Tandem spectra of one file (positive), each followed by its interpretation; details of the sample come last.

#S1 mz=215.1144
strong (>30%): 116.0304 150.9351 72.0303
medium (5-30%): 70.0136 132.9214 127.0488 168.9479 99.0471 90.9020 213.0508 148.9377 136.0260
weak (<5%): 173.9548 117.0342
Reads as inorganic or metal-containing ion. This scan alone may not settle the call. Estimated probability 0.78. RT = 0.6 min

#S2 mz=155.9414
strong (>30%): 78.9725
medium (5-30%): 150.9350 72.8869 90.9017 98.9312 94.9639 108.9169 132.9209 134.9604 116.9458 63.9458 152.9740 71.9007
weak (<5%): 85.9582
Reads as inorganic or metal-containing ion. Estimated probability 0.80. RT = 1.6 min

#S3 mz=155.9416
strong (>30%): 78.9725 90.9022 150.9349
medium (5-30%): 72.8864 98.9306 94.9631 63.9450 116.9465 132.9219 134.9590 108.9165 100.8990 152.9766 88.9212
Reads as inorganic or metal-containing ion. Estimated probability 0.80. RT = 0.1 min

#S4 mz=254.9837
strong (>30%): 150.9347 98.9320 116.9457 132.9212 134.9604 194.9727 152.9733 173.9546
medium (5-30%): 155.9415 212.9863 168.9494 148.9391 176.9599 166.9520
Reads as inorganic or metal-containing ion. Estimated probability 0.80. RT = 0.1 min

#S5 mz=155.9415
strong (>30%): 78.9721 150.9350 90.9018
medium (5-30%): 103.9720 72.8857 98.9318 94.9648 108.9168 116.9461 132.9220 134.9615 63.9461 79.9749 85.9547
Reads as inorganic or metal-containing ion. Estimated probability 0.80. RT = 1.6 min

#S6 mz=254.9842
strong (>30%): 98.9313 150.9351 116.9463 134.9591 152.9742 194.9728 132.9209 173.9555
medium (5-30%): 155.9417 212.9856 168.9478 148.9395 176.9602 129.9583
Reads as inorganic or metal-containing ion. Estimated probability 0.80. RT = 0.2 min

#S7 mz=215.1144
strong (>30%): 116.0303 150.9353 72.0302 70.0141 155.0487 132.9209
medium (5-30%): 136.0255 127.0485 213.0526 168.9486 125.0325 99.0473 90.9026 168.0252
Reads as inorganic or metal-containing ion. This scan alone may not settle the call. Estimated probability 0.78. RT = 0.6 min

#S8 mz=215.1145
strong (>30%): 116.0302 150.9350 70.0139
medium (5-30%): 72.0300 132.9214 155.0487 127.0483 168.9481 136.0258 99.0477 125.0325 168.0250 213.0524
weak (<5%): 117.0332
Reads as inorganic or metal-containing ion. This scan alone may not settle the call. Estimated probability 0.78. RT = 0.6 min

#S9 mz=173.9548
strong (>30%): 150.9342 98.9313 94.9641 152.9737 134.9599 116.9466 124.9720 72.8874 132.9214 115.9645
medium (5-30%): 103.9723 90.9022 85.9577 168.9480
Reads as inorganic or metal-containing ion. Estimated probability 0.80. RT = 0.0 min

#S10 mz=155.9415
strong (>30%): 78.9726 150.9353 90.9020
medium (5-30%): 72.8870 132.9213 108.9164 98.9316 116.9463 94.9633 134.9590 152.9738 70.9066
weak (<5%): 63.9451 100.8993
Reads as inorganic or metal-containing ion. Estimated probability 0.80. RT = 0.2 min

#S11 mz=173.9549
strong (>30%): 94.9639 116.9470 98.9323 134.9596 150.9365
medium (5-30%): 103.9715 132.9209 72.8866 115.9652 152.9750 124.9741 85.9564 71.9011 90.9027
Reads as inorganic or metal-containing ion. Estimated probability 0.80. RT = 0.1 min

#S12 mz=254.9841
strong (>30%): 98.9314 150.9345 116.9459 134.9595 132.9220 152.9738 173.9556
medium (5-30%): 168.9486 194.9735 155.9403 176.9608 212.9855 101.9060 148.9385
Reads as inorganic or metal-containing ion. Estimated probability 0.80. RT = 0.2 min

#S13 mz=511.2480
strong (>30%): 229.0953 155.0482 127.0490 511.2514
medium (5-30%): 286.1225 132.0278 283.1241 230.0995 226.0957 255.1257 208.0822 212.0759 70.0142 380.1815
Formula candidates: C25H39N2O7S+ (96% of fragment height). RT = 1.0 min

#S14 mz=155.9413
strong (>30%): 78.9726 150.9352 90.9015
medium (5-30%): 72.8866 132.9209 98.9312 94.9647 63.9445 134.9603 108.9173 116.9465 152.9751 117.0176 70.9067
Reads as inorganic or metal-containing ion. Estimated probability 0.80. RT = 1.4 min

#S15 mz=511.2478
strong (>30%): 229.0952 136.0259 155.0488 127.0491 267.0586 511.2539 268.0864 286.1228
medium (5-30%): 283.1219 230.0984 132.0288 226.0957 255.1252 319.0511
Formula candidates: C25H39N2O7S+ (93% of fragment height). RT = 1.0 min

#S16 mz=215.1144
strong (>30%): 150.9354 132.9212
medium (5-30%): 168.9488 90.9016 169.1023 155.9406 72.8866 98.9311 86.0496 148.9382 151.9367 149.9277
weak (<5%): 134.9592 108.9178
Reads as inorganic or metal-containing ion. Estimated probability 0.80. RT = 1.4 min

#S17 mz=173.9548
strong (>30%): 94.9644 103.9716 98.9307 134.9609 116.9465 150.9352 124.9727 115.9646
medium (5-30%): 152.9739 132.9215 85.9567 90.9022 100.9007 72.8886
Reads as inorganic or metal-containing ion. Estimated probability 0.80. RT = 0.1 min

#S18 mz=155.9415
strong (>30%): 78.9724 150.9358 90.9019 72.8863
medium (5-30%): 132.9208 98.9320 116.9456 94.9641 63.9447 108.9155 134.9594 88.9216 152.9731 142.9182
Reads as inorganic or metal-containing ion. Estimated probability 0.80. RT = 0.1 min

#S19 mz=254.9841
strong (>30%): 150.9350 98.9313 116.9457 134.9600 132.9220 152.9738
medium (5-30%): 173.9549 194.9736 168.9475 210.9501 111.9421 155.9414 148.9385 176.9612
Reads as inorganic or metal-containing ion. Estimated probability 0.80. RT = 0.1 min

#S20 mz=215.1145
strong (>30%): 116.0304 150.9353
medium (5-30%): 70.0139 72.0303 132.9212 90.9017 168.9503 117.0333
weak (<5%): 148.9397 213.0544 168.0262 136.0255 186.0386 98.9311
Reads as inorganic or metal-containing ion. This scan alone may not settle the call. Estimated probability 0.78. RT = 0.7 min

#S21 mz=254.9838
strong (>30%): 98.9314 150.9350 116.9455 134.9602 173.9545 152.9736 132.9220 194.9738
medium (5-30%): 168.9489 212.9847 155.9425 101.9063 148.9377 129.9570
Reads as inorganic or metal-containing ion. Estimated probability 0.80. RT = 0.0 min

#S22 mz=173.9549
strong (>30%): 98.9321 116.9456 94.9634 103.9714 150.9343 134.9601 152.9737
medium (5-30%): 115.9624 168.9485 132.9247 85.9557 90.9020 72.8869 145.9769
Reads as inorganic or metal-containing ion. Estimated probability 0.80. RT = 1.1 min

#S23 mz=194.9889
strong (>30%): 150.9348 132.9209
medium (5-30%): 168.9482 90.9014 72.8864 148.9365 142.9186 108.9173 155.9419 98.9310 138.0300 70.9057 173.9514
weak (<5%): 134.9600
Reads as inorganic or metal-containing ion. Estimated probability 0.80. RT = 1.1 min

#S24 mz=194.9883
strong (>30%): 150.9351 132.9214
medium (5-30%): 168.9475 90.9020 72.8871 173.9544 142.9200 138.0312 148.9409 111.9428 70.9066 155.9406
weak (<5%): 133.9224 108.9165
Reads as inorganic or metal-containing ion. Estimated probability 0.80. RT = 0.1 min

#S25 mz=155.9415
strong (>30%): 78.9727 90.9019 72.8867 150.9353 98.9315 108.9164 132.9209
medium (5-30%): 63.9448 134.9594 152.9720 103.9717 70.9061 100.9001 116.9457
Reads as inorganic or metal-containing ion. Estimated probability 0.80. RT = 0.0 min

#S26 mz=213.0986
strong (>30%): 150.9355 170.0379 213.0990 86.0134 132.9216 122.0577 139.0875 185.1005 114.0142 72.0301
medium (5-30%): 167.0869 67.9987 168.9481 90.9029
Not annotated. RT = 1.6 min

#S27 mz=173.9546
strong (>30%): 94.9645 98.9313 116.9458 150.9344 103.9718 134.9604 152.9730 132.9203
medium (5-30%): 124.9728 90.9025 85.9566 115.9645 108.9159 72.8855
Reads as inorganic or metal-containing ion. Estimated probability 0.80. RT = 0.1 min

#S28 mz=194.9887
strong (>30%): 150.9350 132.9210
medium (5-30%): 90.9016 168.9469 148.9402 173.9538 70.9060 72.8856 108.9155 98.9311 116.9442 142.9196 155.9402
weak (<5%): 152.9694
Reads as inorganic or metal-containing ion. Estimated probability 0.80. RT = 1.5 min

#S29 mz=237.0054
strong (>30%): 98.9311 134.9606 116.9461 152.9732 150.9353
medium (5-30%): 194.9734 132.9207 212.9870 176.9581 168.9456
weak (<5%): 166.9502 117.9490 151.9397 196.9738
Reads as inorganic or metal-containing ion. Estimated probability 0.80. RT = 0.2 min

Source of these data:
Sample origin: Xenorhabdus hominickii
Mass spectrometer: impact HD
Preparation in this study: Culture extracts by C18 SPE, resuspended in 80% methanol with amitriptyline standard; UltiMate 3000 UPLC, Kinetex C18 column (50x2.1 mm), Maxis Q-TOF, ESI positive, 5-100% acetonitrile gradient.
Run details: medium: DSMZ medium 1; strain: DSM 17903; extract: methanol; setting: growth temperature 28 C
Data set: Untargeted LC-MS/MS bacterial exometabolome
